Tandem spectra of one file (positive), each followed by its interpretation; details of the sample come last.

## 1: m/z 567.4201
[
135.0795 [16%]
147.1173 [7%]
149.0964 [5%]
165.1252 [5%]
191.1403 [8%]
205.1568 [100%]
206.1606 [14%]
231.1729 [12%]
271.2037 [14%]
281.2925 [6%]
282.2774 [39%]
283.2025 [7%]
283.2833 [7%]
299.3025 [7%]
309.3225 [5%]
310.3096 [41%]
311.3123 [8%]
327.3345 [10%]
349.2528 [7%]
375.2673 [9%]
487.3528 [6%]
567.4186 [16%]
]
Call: Ion formula probably C40H55O2+. This scan alone may not settle the call. Confidence 0.76. Retention 558 s.
Peak assignments: 135.0795 = C9H11O+; 149.0964 = C10H13O+; 165.1252 = C11H17O+; 191.1403 = C13H19O+; 205.1568 = C14H21O+; 231.1729 = C16H23O+; 271.2037 = C19H27O+; 283.2025 = C20H27O+; 349.2528 = C25H33O+; 375.2673 = C27H35O+ (loss of C13H20O); 487.3528 = C34H47O2+ (loss of C6H8); 567.4186 = precursor

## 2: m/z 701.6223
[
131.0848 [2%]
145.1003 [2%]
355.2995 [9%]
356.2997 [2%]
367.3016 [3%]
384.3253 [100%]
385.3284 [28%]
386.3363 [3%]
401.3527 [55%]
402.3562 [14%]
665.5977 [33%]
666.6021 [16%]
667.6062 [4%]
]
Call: Ion formula probably C44H81N2O4+. Class: Fatty Acyls. Confidence 0.67. Retention 574 s.
Peak assignments: 355.2995 = C25H39O+; 384.3253 = C26H42NO+; 401.3527 = C26H45N2O+; 665.5977 = C44H77N2O2+ (loss of 2 H2O)
Ranked candidates for C44H80N2O4 [M+H]+: CCCCCCC(O)CCCCCCCCCCC(=O)NCc1cccc(CNC(=O)CCCCCCCCCCC(O)CCCCCC)c1 0.28; CCCCCCC(O)CCCCCCCCCCC(=O)NCc1ccc(CNC(=O)CCCCCCCCCCC(O)CCCCCC)cc1 0.17; CCCCCCCC(O)CCCCCCCCCC(=O)NCc1cccc(CNC(=O)CCCCCCCCCC(O)CCCCCCC)c1 0.03; something else 0.52

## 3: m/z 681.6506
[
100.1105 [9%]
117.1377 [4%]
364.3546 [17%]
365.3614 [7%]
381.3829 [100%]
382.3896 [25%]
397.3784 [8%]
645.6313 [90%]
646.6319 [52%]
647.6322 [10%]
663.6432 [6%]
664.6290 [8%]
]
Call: Tentatively CCCCCCC(O)CCCCCCCCCCC(=O)NCCCCCCNC(=O)CCCCCCCCCCC(O)CCCCCC or a related isomer (C42H84N2O4, [M+H]+). Class: Fatty Acyls. Confidence 0.51. Retention 580 s.
Peak assignments: 100.1105 = C6H14N+; 117.1377 = C6H17N2+; 364.3546 = C24H46NO+; 381.3829 = C24H49N2O+; 397.3784 = C24H49N2O2+
Ranked candidates for C42H84N2O4 [M+H]+: CCCCCCC(O)CCCCCCCCCCC(=O)NCCCCCCNC(=O)CCCCCCCCCCC(O)CCCCCC 0.51; CCCCCCCCC(O)CCCCCCCCC(=O)NCCCCCCNC(=O)CCCCCCCCC(O)CCCCCCCC 0.04; something else 0.45

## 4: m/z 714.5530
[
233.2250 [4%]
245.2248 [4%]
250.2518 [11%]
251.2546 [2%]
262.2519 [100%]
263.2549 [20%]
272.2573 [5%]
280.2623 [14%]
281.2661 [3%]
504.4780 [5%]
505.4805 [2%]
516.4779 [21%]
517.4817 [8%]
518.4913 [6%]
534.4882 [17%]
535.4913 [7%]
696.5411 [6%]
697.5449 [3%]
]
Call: A weak lead: HexCer 34:2;O3, C40H75NO9, [M+H]+. Confidence 0.53. Retention 595 s.
Peak assignments: 250.2518 = C17H32N+; 262.2519 = C18H32N+; 272.2573 = C16H34NO2+; 280.2623 = C18H34NO+; 504.4780 = C33H62NO2+; 516.4779 = C34H62NO2+ (loss of C6H14O7); 518.4913 = C34H64NO2+ (loss of C6H12O7); 534.4882 = C34H64NO3+ (loss of C6H12O6); 696.5411 = C40H74NO8+ (loss of H2O)

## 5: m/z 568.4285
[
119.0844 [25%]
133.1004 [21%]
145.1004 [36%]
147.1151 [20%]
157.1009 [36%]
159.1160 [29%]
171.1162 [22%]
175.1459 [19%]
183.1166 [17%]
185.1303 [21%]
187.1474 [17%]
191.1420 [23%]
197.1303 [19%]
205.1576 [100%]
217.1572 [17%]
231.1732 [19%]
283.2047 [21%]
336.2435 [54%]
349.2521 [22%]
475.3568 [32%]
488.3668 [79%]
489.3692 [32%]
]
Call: Ranked ion formulas (unconfirmed): C31H58N3O6+ 0.11. Retention 632 s.

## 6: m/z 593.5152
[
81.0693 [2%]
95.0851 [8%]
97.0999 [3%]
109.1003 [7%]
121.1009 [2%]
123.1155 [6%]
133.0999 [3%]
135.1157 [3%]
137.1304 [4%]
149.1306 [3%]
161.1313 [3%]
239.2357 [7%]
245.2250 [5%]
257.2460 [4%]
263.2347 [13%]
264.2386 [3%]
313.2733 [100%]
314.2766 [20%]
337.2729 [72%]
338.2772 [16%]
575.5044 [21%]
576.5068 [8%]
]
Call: Ion formula probably C37H69O5+. Retention 636 s.
Peak assignments: 95.0851 = C7H11+; 109.1003 = C8H13+; 123.1155 = C9H15+; 137.1304 = C10H17+; 239.2357 = C16H31O+; 245.2250 = C18H29+; 257.2460 = C16H33O2+; 263.2347 = C18H31O+; 313.2733 = C19H37O3+; 337.2729 = C21H37O3+; 575.5044 = C37H67O4+ (loss of H2O)

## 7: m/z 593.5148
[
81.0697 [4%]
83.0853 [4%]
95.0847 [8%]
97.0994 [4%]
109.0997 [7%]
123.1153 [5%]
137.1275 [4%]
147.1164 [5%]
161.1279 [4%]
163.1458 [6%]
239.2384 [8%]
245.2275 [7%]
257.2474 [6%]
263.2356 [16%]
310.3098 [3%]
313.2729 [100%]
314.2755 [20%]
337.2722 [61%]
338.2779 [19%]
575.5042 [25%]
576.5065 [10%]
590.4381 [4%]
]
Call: Ion formula probably C37H69O5+. Retention 670 s.
Peak assignments: 81.0697 = C6H9+; 95.0847 = C7H11+; 109.0997 = C8H13+; 123.1153 = C9H15+; 147.1164 = C11H15+; 163.1458 = C12H19+; 257.2474 = C16H33O2+; 263.2356 = C18H31O+; 313.2729 = C19H37O3+; 337.2722 = C21H37O3+; 575.5042 = C37H67O4+ (loss of H2O)

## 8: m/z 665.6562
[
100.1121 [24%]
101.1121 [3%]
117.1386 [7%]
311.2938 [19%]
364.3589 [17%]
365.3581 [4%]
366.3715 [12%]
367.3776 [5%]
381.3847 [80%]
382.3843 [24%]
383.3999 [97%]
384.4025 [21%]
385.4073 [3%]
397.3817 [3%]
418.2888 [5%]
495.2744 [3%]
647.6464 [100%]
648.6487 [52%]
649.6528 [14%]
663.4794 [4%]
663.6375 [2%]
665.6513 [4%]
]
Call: Likely formula C42H84N2O3 ([M+H]+, ion C42H85N2O3+). Class: Fatty Acyls. Confidence 0.99. Retention 679 s.
Peak assignments: 100.1121 = C6H14N+; 117.1386 = C6H17N2+; 311.2938 = C20H39O2+; 366.3715 = C24H48NO+; 381.3847 = C24H49N2O+; 383.3999 = C24H51N2O+; 665.6513 = precursor
Ranked candidates for C42H84N2O3 [M+H]+: CCCCCCCCCCCCCCCCCC(=O)NCCCCCCNC(=O)CCCCCCCCCCC(O)CCCCCC (in silico) 0.19; something else 0.81

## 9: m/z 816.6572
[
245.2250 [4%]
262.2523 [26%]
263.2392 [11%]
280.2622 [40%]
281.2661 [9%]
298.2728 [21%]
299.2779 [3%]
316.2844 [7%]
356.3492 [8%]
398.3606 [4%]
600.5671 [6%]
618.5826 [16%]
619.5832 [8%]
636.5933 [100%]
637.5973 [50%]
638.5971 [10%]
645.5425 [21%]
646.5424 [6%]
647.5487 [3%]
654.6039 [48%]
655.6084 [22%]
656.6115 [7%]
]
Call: A weak lead: HexCer 40:1;O4, C46H89NO10, [M+H]+. This scan alone may not settle the call. Confidence 0.60. Retention 682 s.
Peak assignments: 245.2250 = C18H29+; 262.2523 = C18H32N+; 280.2622 = C18H34NO+; 298.2728 = C18H36NO2+; 316.2844 = C18H38NO3+; 356.3492 = C22H46NO2+; 398.3606 = C24H48NO3+; 618.5826 = C40H76NO3+ (loss of C6H14O7); 636.5933 = C40H78NO4+ (loss of C6H12O6); 654.6039 = C40H80NO5+ (loss of C6H10O5)

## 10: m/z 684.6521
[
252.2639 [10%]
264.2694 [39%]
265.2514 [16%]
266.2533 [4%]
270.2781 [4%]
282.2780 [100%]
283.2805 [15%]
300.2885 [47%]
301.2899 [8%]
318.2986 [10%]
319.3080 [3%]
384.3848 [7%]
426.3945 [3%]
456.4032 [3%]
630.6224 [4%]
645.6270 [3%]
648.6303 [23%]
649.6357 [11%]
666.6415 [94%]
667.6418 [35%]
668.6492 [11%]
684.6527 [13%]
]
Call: Likely formula C42H85NO5 ([M+H]+, ion C42H86NO5+). Confidence 0.95. Retention 691 s.
Peak assignments: 252.2639 = C17H34N+; 265.2514 = C18H33O+; 282.2780 = C18H36NO+; 300.2885 = C18H38NO2+; 318.2986 = C18H40NO3+; 648.6303 = C42H82NO3+ (loss of 2 H2O)

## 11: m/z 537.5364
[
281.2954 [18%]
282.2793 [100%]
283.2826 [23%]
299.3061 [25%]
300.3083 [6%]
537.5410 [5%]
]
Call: Tentatively N-[2-(hexadecanoylamino)ethyl]hexadecanamide, CCCCCCCCCCCCCCCC(=O)NCCNC(=O)CCCCCCCCCCCCCCC or a related isomer (C34H68N2O2, [M+H]+). Class: Fatty Acyls. Confidence 0.68. Retention 718 s.
Peak assignments: 281.2954 = C18H37N2+; 282.2793 = C18H36NO+; 299.3061 = C18H39N2O+
Ranked candidates for C34H68N2O2 [M+H]+: N-[2-(hexadecanoylamino)ethyl]hexadecanamide, CCCCCCCCCCCCCCCC(=O)NCCNC(=O)CCCCCCCCCCCCCCC 0.68; something else 0.32

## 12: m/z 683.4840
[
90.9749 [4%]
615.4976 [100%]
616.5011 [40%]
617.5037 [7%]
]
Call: Ion formula probably C40H68NaO7+. Another ion of the same compound would help confirm this. Confidence 0.63. Retention 726 s.
Peak assignments: 615.4976 = C39H67O5+ (loss of CHNaO2)

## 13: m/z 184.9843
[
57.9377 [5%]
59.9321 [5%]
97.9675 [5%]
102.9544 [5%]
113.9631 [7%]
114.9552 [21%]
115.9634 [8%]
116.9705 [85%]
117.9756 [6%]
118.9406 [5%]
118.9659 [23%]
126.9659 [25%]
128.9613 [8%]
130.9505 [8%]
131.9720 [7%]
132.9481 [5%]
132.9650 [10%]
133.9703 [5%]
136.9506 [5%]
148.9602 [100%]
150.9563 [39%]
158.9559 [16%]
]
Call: Likely inorganic or metal-containing ion. Confidence 0.80. Retention 796 s.

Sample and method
Source given for the study: food metagenome
Mass spectrometer: maXis
Run details: method: C18 reverse phase UHPLC, ESI positive, Bruker maXis impact HD; food category: food_source_plant; setting: solid material, frozen; material: Sweet_potato_raw; extract: ethanol-water (19:1)
Dataset: GFOP - Food - Beverage - Data set 1
